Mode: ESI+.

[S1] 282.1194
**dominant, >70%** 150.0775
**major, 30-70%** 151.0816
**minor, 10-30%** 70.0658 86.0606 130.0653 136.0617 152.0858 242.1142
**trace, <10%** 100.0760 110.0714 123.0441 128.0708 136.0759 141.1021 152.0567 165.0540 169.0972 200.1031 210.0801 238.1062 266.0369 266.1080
Ion formula probably C11H16N5O4+. Class: Purine nucleosides. (p = 0.86). It comes off at 98 s.
Peak formulas, by exact mass: 242.1142 C10H16N3O4+ loss of CN2 | 200.1031 C8H14N3O3+ loss of C3H2N2O | 169.0972 C8H13N2O2+ | 152.0567 C5H6N5O+ | 150.0775 C6H8N5+ | 141.1021 C7H13N2O+ | 136.0759 C8H10NO+ | 136.0617 C5H6N5+ | 130.0653 C9H8N+ | 128.0708 C6H10NO2+ | 123.0441 C7H7O2+ | 110.0714 C5H8N3+ | 100.0760 C5H10NO+ | 86.0606 C4H8NO+ | 70.0658 C4H8N+

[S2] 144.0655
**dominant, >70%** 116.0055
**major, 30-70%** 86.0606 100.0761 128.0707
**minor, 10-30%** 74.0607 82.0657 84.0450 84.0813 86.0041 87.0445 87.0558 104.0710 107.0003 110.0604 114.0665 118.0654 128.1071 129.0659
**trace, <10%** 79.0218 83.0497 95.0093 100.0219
Ion formula C6H10NO3+; adduct and structure open. It comes off at 100 s.

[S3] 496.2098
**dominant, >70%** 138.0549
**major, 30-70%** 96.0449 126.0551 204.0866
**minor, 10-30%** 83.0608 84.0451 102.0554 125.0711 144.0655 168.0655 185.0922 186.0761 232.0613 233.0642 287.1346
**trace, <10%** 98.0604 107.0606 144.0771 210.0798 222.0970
Small ions: 168.0655 C8H10NO3+, 144.0655 C6H10NO3+, 138.0549 C7H8NO2+, 126.0551 C6H8NO2+, 125.0711 C6H9N2O+, 107.0606 C6H7N2+, 102.0554 C4H8NO2+, 96.0449 C5H6NO+, 83.0608 C4H7N2+. No formula scored well. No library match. It comes off at 101 s.

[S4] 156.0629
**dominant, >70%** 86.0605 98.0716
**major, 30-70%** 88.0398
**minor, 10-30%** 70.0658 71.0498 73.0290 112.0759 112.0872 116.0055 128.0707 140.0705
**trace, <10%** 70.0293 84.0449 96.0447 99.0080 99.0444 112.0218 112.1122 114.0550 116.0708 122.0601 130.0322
Small ions: 116.0708 C5H10NO2+, 98.0716 C4H8N3+, 88.0398 C3H6NO2+, 86.0605 C4H8NO+, 84.0449 C4H6NO+, 73.0290 C3H5O2+. No formula scored well. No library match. It comes off at 99 s.

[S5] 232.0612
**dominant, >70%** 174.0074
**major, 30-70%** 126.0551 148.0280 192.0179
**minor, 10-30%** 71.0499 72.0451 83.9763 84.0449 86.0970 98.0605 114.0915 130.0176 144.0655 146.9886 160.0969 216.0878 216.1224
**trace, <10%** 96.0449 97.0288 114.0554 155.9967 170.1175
Small ions: 126.0551 C6H8NO2+, 97.0288 C5H5O2+, 96.0449 C5H6NO+, 84.0449 C4H6NO+. No formula scored well. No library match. It comes off at 101 s.

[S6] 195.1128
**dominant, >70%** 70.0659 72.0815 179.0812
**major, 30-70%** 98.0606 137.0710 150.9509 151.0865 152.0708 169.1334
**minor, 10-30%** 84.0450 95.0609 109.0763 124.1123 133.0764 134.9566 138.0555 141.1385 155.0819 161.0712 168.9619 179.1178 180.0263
Likely formula C10H14N2O2 ([M+H]+, ion C10H15N2O2+). (p = 0.83). It comes off at 101 s.
Peak formulas, by exact mass: 179.0812 C9H11N2O2+ loss of CH4 | 161.0712 C9H9N2O+ loss of CH6O | 155.0819 C7H11N2O2+ loss of C3H4 | 152.0708 C8H10NO2+ loss of C2H5N | 151.0865 C8H11N2O+ loss of C2H4O | 138.0555 C7H8NO2+ loss of C3H7N | 137.0710 C7H9N2O+ loss of C3H6O | 133.0764 C8H9N2+ loss of C2H6O2 | 124.1123 C8H14N+ loss of C2HNO2 | 109.0763 C6H9N2+ loss of C4H6O2 | 98.0606 C5H8NO+ loss of C5H7NO | 95.0609 C5H7N2+ | 84.0450 C4H6NO+ | 72.0815 C4H10N+ | 70.0659 C4H8N+

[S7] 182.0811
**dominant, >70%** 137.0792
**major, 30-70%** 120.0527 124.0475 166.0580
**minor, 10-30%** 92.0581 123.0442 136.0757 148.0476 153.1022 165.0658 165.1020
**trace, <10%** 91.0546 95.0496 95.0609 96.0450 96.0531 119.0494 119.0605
Ion formula C9H12NO3+; adduct and structure open. Some main peaks are unassigned, so the spectrum may be mixed. It comes off at 97 s.

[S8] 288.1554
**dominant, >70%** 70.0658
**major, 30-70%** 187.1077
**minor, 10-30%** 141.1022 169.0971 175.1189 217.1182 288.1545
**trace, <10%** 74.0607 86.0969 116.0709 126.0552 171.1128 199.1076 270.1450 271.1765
[M+H]+ of C12H21N3O5; a weak lead is Ala-Pro-Thr, CC(N)C(=O)N1CCCC1C(=O)NC(C(=O)O)C(C)O or something close to it. (p = 0.50). It comes off at 102 s.
Peak formulas, by exact mass: 288.1545 C12H22N3O5+ precursor | 270.1450 C12H20N3O4+ loss of H2O | 217.1182 C9H17N2O4+ loss of C3H5NO | 199.1076 C9H15N2O3+ loss of C3H7NO2 | 187.1077 C8H15N2O3+ | 171.1128 C8H15N2O2+ | 169.0971 C8H13N2O2+ | 141.1022 C7H13N2O+ | 86.0969 C5H12N+ | 74.0607 C3H8NO+ | 70.0658 C4H8N+
Possible structures for C12H21N3O5 [M+H]+ (probability): Ala-Pro-Thr, CC(N)C(=O)N1CCCC1C(=O)NC(C(=O)O)C(C)O, p=0.35 | other, p=0.65

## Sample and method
Acquired on: Q Exactive
Medium: modified maltose-yeast extract-malt extract agar
Run type: medium control
Title: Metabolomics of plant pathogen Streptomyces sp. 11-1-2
